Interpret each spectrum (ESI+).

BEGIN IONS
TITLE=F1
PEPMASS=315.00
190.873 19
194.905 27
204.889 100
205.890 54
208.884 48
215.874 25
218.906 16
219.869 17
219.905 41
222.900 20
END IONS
Likely inorganic or metal-containing ion. CE 75.

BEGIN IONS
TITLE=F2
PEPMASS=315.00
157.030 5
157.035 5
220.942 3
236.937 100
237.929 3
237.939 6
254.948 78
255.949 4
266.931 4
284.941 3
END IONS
Likely inorganic or metal-containing ion. CE 45.

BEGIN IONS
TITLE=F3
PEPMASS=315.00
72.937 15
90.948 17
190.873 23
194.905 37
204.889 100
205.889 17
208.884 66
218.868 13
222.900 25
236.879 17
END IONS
Likely inorganic or metal-containing ion. CE 75.

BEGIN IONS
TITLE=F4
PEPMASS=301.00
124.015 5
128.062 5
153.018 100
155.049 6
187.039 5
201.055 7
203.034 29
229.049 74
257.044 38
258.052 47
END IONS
Reads as calcium adduct ion (CaC11H10O6Na+). CE 100.

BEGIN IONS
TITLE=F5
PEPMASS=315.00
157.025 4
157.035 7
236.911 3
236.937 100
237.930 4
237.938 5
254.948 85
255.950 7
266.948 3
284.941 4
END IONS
Likely inorganic or metal-containing ion. CE 45.

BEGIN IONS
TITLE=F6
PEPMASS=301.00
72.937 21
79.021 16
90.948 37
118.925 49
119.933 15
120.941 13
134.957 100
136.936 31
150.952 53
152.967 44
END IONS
Likely inorganic or metal-containing ion. CE 75.

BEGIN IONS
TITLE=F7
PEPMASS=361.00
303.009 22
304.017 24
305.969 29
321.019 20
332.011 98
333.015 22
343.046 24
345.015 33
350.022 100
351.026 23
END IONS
Reads as iron adduct ion (FeC12H16NO6Cl+). CE 45.

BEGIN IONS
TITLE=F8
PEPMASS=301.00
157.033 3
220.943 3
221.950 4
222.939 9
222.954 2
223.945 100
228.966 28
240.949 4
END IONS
Likely inorganic or metal-containing ion. CE 45.

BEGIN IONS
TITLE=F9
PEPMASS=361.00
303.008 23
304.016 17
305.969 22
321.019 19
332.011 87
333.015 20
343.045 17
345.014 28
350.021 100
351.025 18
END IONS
Reads as iron adduct ion (FeC12H16NO6Cl+). CE 45.

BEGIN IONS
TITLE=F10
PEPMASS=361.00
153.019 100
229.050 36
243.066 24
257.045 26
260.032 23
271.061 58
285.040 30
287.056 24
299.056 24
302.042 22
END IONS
Reads as calcium adduct ion (CaC12H14O8Cl+). CE 75.

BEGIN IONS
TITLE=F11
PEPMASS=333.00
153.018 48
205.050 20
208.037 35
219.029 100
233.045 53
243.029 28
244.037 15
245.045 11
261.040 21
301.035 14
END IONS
Reads as calcium adduct ion (CaC13H11NO5S+). CE 75.

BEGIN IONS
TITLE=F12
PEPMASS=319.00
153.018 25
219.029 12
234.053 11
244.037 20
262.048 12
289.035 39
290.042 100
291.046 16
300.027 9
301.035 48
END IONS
Likely metal adduct ion. CE 45.
